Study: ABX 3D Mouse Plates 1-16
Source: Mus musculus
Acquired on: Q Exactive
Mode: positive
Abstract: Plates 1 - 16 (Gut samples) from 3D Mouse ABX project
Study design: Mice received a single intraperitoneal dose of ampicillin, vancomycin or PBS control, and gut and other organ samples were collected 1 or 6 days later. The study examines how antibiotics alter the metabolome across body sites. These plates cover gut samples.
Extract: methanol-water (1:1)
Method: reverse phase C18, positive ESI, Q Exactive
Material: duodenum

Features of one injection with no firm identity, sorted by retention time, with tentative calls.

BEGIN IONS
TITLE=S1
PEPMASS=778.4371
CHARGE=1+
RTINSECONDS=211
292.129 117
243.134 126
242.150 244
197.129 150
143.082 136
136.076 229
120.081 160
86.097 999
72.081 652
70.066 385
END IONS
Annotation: Ion formula probably C37H60N7O11+. Confidence 0.60.
Fragment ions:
- 70.066 = C4H8N+
- 72.081 = C4H10N+
- 86.097 = C5H12N+
- 120.081 = C8H10N+
- 136.076 = C8H10NO+
- 143.082 = C6H11N2O2+
- 197.129 = C10H17N2O2+
- 242.150 = C11H20N3O3+
- 243.134 = C11H19N2O4+
- 292.129 = C14H18N3O4+

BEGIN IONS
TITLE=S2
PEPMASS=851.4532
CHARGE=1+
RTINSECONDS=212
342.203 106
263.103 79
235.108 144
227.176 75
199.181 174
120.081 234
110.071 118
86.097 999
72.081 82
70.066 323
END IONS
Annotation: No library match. Formula: undetermined. By mass alone: 120.081 C8H10N+, 110.071 C5H8N3+, 86.097 C5H12N+, 72.081 C4H10N+, 70.066 C4H8N+. Possible markers: 120.081 (phenylalanine immonium), 86.097 (leucine or isoleucine immonium), 70.066 (proline immonium).

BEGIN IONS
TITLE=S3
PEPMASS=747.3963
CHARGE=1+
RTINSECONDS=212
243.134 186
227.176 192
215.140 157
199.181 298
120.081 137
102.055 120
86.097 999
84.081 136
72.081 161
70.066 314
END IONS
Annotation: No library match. Formula: undetermined. By mass alone: 120.081 C8H10N+, 102.055 C4H8NO2+, 86.097 C5H12N+, 84.081 C5H10N+, 72.081 C4H10N+, 70.066 C4H8N+. Possible markers: 86.097 (leucine or isoleucine immonium), 70.066 (proline immonium).

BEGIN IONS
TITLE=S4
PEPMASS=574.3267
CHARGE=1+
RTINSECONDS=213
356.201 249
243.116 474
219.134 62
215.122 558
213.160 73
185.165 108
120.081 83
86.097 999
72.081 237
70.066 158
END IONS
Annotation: Ion formula probably C26H48N5O7S+. Confidence 0.76.
Fragment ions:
- 70.066 = C4H8N+
- 72.081 = C4H10N+
- 86.097 = C5H12N+
- 120.081 = C8H10N+
- 185.165 = C10H21N2O+
- 213.160 = C11H21N2O2+
- 215.122 = C10H19N2OS+
- 219.134 = C9H19N2O4+
- 356.201 = C17H30N3O3S+

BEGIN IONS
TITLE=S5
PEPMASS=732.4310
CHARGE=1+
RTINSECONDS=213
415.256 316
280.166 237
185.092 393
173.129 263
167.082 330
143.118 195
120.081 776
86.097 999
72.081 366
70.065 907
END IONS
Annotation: Likely formula C36H57N7O9 ([M+H]+, ion C36H58N7O9+). A better scan would help confirm this. Confidence 0.86.
Fragment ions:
- 70.065 = C4H8N+
- 72.081 = C4H10N+
- 86.097 = C5H12N+
- 120.081 = C8H10N+
- 143.118 = C7H15N2O+
- 167.082 = C8H11N2O2+
- 173.129 = C8H17N2O2+
- 185.092 = C8H13N2O3+
- 280.166 = C14H22N3O3+
- 415.256 = C19H35N4O6+

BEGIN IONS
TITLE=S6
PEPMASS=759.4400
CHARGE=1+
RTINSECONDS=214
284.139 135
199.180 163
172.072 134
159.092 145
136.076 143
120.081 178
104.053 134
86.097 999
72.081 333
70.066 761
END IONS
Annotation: Ion formula probably C37H59N8O9+. Another ion of the same compound would help confirm this. Confidence 0.58.
Fragment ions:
- 70.066 = C4H8N+
- 72.081 = C4H10N+
- 86.097 = C5H12N+
- 120.081 = C8H10N+
- 136.076 = C8H10NO+
- 159.092 = C10H11N2+
- 172.072 = C6H10N3O3+
- 199.180 = C11H23N2O+
- 284.139 = C16H18N3O2+

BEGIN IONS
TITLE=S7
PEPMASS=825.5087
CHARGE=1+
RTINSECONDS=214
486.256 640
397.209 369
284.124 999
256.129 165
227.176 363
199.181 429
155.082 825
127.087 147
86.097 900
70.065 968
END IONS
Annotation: Ion formula probably C39H69N8O11+. Confidence 0.77.
Fragment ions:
- 70.065 = C4H8N+
- 86.097 = C5H12N+
- 127.087 = C6H11N2O+
- 155.082 = C7H11N2O2+
- 199.181 = C11H23N2O+
- 227.176 = C12H23N2O2+
- 256.129 = C11H18N3O4+
- 284.124 = C12H18N3O5+
- 486.256 = C21H36N5O8+

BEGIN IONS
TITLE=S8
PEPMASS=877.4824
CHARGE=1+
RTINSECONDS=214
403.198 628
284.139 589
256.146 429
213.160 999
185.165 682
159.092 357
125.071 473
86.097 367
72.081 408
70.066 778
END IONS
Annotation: [M+H]+ of C45H64N8O10; probably Spinorphin, CC(C)CC(N)C(=O)NC(C(=O)NC(C(=O)NC(Cc1ccc(O)cc1)C(=O)N1CCCC1C(=O)NC(Cc1c[nH]c2ccccc12)C(=O)NC(C(=O)O)C(C)O)C(C)C)C(C)C or a near isomer. Confidence 0.72.
Fragment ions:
- 70.066 = C4H8N+
- 72.081 = C4H10N+
- 86.097 = C5H12N+
- 125.071 = C6H9N2O+
- 159.092 = C10H11N2+
- 185.165 = C10H21N2O+
- 213.160 = C11H21N2O2+
- 256.146 = C15H18N3O+
- 284.139 = C16H18N3O2+
Structure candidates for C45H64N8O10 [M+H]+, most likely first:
- Spinorphin, CC(C)CC(N)C(=O)NC(C(=O)NC(C(=O)NC(Cc1ccc(O)cc1)C(=O)N1CCCC1C(=O)NC(Cc1c[nH]c2ccccc12)C(=O)NC(C(=O)O)C(C)O)C(C)C)C(C)C: 72%
- not listed: 28%

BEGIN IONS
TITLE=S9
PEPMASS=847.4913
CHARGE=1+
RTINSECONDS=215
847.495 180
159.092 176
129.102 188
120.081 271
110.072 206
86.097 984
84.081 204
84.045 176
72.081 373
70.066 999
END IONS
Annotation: Ion formula probably C39H68N8NaO11+. Another ion of the same compound would help confirm this. Confidence 0.75.
Fragment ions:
- 70.066 = C4H8N+
- 72.081 = C4H10N+
- 84.045 = C4H6NO+
- 84.081 = C5H10N+
- 86.097 = C5H12N+
- 110.072 = C5H8N3+
- 120.081 = C8H10N+
- 159.092 = C10H11N2+
- 847.495 = precursor

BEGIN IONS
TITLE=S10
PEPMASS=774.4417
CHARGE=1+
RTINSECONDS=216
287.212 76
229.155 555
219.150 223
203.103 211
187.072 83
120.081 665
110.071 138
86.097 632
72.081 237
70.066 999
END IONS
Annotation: Likely formula C38H59N7O10 ([M+H]+, ion C38H60N7O10+). Confidence 0.87.
Fragment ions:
- 70.066 = C4H8N+
- 72.081 = C4H10N+
- 86.097 = C5H12N+
- 110.071 = C5H8N3+
- 120.081 = C8H10N+
- 187.072 = C7H11N2O4+
- 203.103 = C8H15N2O4+
- 219.150 = C13H19N2O+
- 229.155 = C11H21N2O3+
- 287.212 = C18H27N2O+

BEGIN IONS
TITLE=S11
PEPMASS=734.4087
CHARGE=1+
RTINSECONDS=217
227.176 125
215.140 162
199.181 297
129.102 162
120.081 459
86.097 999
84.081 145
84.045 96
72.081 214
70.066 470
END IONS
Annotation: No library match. Formula: undetermined. By mass alone: 120.081 C8H10N+, 86.097 C5H12N+, 84.081 C5H10N+, 84.045 C4H6NO+, 72.081 C4H10N+, 70.066 C4H8N+. Possible markers: 120.081 (phenylalanine immonium), 86.097 (leucine or isoleucine immonium), 70.066 (proline immonium).

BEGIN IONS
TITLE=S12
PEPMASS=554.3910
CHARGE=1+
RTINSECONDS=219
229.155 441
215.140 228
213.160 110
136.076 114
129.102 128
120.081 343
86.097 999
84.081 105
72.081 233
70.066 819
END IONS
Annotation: Ion formula probably C28H52N5O6+. Confidence 0.80.
Fragment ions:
- 70.066 = C4H8N+
- 72.081 = C4H10N+
- 84.081 = C5H10N+
- 86.097 = C5H12N+
- 120.081 = C8H10N+
- 136.076 = C8H10NO+
- 213.160 = C11H21N2O2+
- 215.140 = C10H19N2O3+
- 229.155 = C11H21N2O3+

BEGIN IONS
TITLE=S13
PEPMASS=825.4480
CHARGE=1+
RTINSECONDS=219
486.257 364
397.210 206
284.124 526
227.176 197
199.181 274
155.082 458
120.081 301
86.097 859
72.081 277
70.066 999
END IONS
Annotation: Ion formula probably C41H61N8O10+. A better scan would help confirm this. Confidence 0.71.
Fragment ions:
- 70.066 = C4H8N+
- 72.081 = C4H10N+
- 86.097 = C5H12N+
- 120.081 = C8H10N+
- 155.082 = C7H11N2O2+
- 199.181 = C11H23N2O+
- 227.176 = C12H23N2O2+
- 284.124 = C12H18N3O5+
- 486.257 = C21H36N5O8+

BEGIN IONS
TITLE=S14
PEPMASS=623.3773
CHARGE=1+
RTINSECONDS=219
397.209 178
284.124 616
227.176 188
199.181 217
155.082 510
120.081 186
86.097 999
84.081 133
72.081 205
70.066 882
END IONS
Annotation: Ion formula probably C30H51N6O8+. Another ion of the same compound would help confirm this. Confidence 0.51.
Fragment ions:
- 70.066 = C4H8N+
- 72.081 = C4H10N+
- 84.081 = C5H10N+
- 86.097 = C5H12N+
- 120.081 = C8H10N+
- 155.082 = C7H11N2O2+
- 199.181 = C11H23N2O+
- 227.176 = C12H23N2O2+
- 284.124 = C12H18N3O5+
- 397.209 = C18H29N4O6+

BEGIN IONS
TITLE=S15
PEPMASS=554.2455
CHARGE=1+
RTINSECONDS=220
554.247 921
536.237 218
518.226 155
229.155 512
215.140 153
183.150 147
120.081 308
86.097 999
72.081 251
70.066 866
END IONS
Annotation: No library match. Formula: undetermined. Losses from the precursor: H2O to 536.237, 2 H2O to 518.226. By mass alone: 120.081 C8H10N+, 86.097 C5H12N+, 72.081 C4H10N+, 70.066 C4H8N+. Possible markers: 120.081 (phenylalanine immonium), 86.097 (leucine or isoleucine immonium), 70.066 (proline immonium).

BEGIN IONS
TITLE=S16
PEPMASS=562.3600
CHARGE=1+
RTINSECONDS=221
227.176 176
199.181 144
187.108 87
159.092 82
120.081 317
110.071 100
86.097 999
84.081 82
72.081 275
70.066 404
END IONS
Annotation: Tentatively CCC(C)C(NC(=O)C(CC(C)C)NC(=O)CNC(=O)C(N)CC(C)C)C(=O)NC(Cc1ccccc1)C(=O)O or a related isomer (C29H47N5O6, [M+H]+). Confidence 0.52.
Fragment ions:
- 70.066 = C4H8N+
- 72.081 = C4H10N+
- 84.081 = C5H10N+
- 86.097 = C5H12N+
- 110.071 = C5H8N3+
- 120.081 = C8H10N+
- 159.092 = C10H11N2+
- 187.108 = C8H15N2O3+
- 199.181 = C11H23N2O+
- 227.176 = C12H23N2O2+

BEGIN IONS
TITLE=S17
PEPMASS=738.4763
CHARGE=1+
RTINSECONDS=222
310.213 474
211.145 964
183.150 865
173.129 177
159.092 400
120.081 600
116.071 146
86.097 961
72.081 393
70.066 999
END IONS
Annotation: Likely formula C36H63N7O9 ([M+H]+, ion C36H64N7O9+). Likely class: Polypeptides. Confidence 0.86.
Fragment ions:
- 70.066 = C4H8N+
- 72.081 = C4H10N+
- 86.097 = C5H12N+
- 116.071 = C5H10NO2+
- 120.081 = C8H10N+
- 159.092 = C10H11N2+
- 173.129 = C8H17N2O2+
- 183.150 = C10H19N2O+
- 211.145 = C11H19N2O2+
- 310.213 = C16H28N3O3+

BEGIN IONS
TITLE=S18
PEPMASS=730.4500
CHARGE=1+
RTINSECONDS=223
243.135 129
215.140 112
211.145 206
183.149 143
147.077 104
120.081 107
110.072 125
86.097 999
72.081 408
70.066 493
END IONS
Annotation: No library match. Formula: undetermined. By mass alone: 147.077 C5H11N2O3+, 120.081 C8H10N+, 110.072 C5H8N3+, 86.097 C5H12N+, 72.081 C4H10N+, 70.066 C4H8N+. Possible markers: 86.097 (leucine or isoleucine immonium), 70.066 (proline immonium).

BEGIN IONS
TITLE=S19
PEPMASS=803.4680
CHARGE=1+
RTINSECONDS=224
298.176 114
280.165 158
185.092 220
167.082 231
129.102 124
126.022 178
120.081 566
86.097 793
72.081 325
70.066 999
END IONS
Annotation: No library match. Formula: undetermined. By mass alone: 167.082 C8H11N2O2+, 120.081 C8H10N+, 86.097 C5H12N+, 72.081 C4H10N+, 70.066 C4H8N+. Possible markers: 120.081 (phenylalanine immonium), 86.097 (leucine or isoleucine immonium), 70.066 (proline immonium).

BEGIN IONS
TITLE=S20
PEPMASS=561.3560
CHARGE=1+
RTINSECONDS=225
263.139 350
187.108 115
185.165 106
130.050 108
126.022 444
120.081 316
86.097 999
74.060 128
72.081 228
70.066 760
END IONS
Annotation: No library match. Formula: undetermined. By mass alone: 130.050 C5H8NO3+, 120.081 C8H10N+, 86.097 C5H12N+, 74.060 C3H8NO+, 72.081 C4H10N+, 70.066 C4H8N+. Possible markers: 120.081 (phenylalanine immonium), 86.097 (leucine or isoleucine immonium), 70.066 (proline immonium).

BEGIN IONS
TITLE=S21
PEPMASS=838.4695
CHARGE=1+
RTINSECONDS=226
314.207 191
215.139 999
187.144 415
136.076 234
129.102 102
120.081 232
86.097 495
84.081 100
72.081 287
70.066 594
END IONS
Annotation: Likely formula C43H63N7O10 ([M+H]+, ion C43H64N7O10+). Confidence 0.73.
Fragment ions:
- 70.066 = C4H8N+
- 72.081 = C4H10N+
- 84.081 = C5H10N+
- 86.097 = C5H12N+
- 120.081 = C8H10N+
- 136.076 = C8H10NO+
- 187.144 = C9H19N2O2+
- 215.139 = C10H19N2O3+
- 314.207 = C15H28N3O4+

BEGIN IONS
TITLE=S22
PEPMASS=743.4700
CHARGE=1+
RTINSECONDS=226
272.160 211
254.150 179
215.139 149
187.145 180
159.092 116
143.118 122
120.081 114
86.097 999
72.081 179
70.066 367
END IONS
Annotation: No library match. Formula: undetermined. By mass alone: 159.092 C10H11N2+, 143.118 C7H15N2O+, 120.081 C8H10N+, 86.097 C5H12N+, 72.081 C4H10N+, 70.066 C4H8N+. Possible markers: 86.097 (leucine or isoleucine immonium), 70.066 (proline immonium).

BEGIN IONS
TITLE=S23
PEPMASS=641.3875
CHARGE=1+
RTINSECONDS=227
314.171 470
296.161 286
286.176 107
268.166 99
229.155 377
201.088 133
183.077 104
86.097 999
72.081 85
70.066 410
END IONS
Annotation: Likely formula C30H52N6O9 ([M+H]+, ion C30H53N6O9+). Confidence 0.81.
Fragment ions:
- 70.066 = C4H8N+
- 72.081 = C4H10N+
- 86.097 = C5H12N+
- 183.077 = C8H11N2O3+
- 229.155 = C11H21N2O3+
- 268.166 = C13H22N3O3+
- 286.176 = C13H24N3O4+
- 296.161 = C14H22N3O4+
- 314.171 = C14H24N3O5+

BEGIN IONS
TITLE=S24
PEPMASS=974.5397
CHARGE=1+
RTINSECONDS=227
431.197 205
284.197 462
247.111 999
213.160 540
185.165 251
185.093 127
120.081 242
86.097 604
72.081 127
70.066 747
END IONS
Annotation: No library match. Formula: undetermined. By mass alone: 120.081 C8H10N+, 86.097 C5H12N+, 72.081 C4H10N+, 70.066 C4H8N+. Possible markers: 120.081 (phenylalanine immonium), 86.097 (leucine or isoleucine immonium), 70.066 (proline immonium).

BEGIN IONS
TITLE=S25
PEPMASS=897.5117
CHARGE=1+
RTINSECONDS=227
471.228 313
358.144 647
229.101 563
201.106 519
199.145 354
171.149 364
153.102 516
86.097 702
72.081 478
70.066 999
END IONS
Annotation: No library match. Formula: undetermined. By mass alone: 171.149 C9H19N2O+, 153.102 C8H13N2O+, 86.097 C5H12N+, 72.081 C4H10N+, 70.066 C4H8N+. Possible markers: 86.097 (leucine or isoleucine immonium), 70.066 (proline immonium).

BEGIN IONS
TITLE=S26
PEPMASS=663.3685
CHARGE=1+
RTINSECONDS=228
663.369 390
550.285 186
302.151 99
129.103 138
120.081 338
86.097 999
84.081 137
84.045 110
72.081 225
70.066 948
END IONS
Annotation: Likely formula C30H52N6O9 ([M+Na]+, ion C30H52N6NaO9+). Another ion of the same compound would help confirm this. Confidence 0.75.
Fragment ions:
- 70.066 = C4H8N+
- 72.081 = C4H10N+
- 84.045 = C4H6NO+
- 84.081 = C5H10N+
- 86.097 = C5H12N+
- 120.081 = C8H10N+
- 550.285 = C24H41N5NaO8+ loss of C6H11NO
- 663.369 = precursor

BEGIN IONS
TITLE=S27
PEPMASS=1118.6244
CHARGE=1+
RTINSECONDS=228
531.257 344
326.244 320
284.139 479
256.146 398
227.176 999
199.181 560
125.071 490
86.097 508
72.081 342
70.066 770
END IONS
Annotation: Ion formula probably C56H84N11O13+. Likely class: Polypeptides. Confidence 0.77.
Fragment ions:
- 70.066 = C4H8N+
- 72.081 = C4H10N+
- 86.097 = C5H12N+
- 125.071 = C6H9N2O+
- 199.181 = C11H23N2O+
- 227.176 = C12H23N2O2+
- 284.139 = C16H18N3O2+
- 326.244 = C17H32N3O3+

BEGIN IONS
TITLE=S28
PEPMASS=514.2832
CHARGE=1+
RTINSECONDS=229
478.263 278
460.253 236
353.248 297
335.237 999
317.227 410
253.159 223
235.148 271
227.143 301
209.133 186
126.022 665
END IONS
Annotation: [M+H]+ of C26H43NO7S; best candidate, uncertain: 7-oxo-taurodeoxycholate, CC(CCC(=O)NCCS(=O)(=O)O)C1CCC2C3C(=O)CC4CC(O)CCC4(C)C3CC(O)C12C. Confidence 0.55.
Fragment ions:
- 126.022 = C2H8NO3S+
- 209.133 = C16H17+
- 227.143 = C16H19O+
- 235.148 = C18H19+
- 253.159 = C18H21O+
- 317.227 = C24H29+ loss of C2H15NO7S
- 335.237 = C24H31O+ loss of C2H13NO6S
- 353.248 = C24H33O2+ loss of C2H11NO5S
- 460.253 = C26H38NO4S+ loss of 3 H2O
- 478.263 = C26H40NO5S+ loss of 2 H2O
Structure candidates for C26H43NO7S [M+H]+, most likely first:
- 7-oxo-taurodeoxycholate, CC(CCC(=O)NCCS(=O)(=O)O)C1CCC2C3C(=O)CC4CC(O)CCC4(C)C3CC(O)C12C: 55%
- not listed: 45%

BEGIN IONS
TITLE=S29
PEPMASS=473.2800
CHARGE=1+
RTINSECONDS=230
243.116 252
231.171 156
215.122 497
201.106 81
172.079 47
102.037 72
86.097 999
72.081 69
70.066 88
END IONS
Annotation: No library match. Formula candidates: C22H41N4O5S+ (94% of fragment height). By mass alone: 86.097 C5H12N+, 72.081 C4H10N+, 70.066 C4H8N+. Possible markers: 86.097 (leucine or isoleucine immonium).

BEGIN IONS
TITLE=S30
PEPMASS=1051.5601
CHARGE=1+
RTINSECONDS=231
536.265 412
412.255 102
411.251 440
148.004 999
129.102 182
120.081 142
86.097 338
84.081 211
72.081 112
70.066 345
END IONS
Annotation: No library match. Formula: undetermined. By mass alone: 120.081 C8H10N+, 86.097 C5H12N+, 84.081 C5H10N+, 72.081 C4H10N+, 70.066 C4H8N+. Possible markers: 86.097 (leucine or isoleucine immonium), 84.081 (lysine or pipecolate immonium), 70.066 (proline immonium).

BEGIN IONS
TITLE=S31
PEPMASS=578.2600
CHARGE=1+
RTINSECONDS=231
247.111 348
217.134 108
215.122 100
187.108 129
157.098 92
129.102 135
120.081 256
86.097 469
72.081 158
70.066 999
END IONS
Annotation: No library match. Formula: undetermined. By mass alone: 120.081 C8H10N+, 86.097 C5H12N+, 72.081 C4H10N+, 70.066 C4H8N+. Possible markers: 120.081 (phenylalanine immonium), 86.097 (leucine or isoleucine immonium), 70.066 (proline immonium).

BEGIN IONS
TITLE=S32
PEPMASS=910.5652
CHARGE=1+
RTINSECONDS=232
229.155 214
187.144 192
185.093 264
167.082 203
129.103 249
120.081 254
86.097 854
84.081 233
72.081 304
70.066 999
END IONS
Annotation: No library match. Formula: undetermined. By mass alone: 167.082 C8H11N2O2+, 120.081 C8H10N+, 86.097 C5H12N+, 84.081 C5H10N+, 72.081 C4H10N+, 70.066 C4H8N+. Possible markers: 120.081 (phenylalanine immonium), 86.097 (leucine or isoleucine immonium), 84.081 (lysine or pipecolate immonium).

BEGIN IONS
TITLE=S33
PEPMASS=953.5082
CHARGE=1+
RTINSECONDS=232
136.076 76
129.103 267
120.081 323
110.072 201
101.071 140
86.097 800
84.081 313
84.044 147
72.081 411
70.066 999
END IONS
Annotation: Likely formula C44H70N10O12 ([M+Na]+, ion C44H70N10NaO12+). Another ion of the same compound would help confirm this. Confidence 0.71.
Fragment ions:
- 70.066 = C4H8N+
- 72.081 = C4H10N+
- 84.044 = C4H6NO+
- 84.081 = C5H10N+
- 86.097 = C5H12N+
- 101.071 = C4H9N2O+
- 110.072 = C5H8N3+
- 120.081 = C8H10N+
- 136.076 = C8H10NO+

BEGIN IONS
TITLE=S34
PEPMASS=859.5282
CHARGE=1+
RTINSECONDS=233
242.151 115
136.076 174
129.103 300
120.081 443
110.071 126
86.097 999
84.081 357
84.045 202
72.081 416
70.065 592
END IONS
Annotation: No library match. Formula: undetermined. By mass alone: 136.076 C8H10NO+, 120.081 C8H10N+, 110.071 C5H8N3+, 86.097 C5H12N+, 84.081 C5H10N+, 84.045 C4H6NO+, 72.081 C4H10N+, 70.065 C4H8N+. Possible markers: 136.076 (tyrosine immonium), 120.081 (phenylalanine immonium), 86.097 (leucine or isoleucine immonium).
